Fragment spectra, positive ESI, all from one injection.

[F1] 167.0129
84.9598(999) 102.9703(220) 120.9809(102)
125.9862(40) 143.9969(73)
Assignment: Reads as inorganic or metal-containing ion. (p = 0.80). Elutes at 2.5 min.

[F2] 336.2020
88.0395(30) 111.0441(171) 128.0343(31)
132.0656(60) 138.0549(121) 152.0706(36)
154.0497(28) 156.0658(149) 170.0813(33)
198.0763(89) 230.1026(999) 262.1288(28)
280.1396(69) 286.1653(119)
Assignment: Formula candidates: C15H30NO7+ (72% of fragment height). Elutes at 2.6 min.

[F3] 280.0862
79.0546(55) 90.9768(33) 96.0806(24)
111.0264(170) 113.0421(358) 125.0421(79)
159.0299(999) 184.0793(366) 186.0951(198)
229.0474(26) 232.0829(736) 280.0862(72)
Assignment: Losses from the precursor: CH4S to 232.0829. Elutes at 2.7 min.

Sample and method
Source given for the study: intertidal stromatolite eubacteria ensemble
Acquired on: Q Exactive
Preparation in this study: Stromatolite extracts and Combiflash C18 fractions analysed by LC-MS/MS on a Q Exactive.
Run details: setting: intertidal pool
Study: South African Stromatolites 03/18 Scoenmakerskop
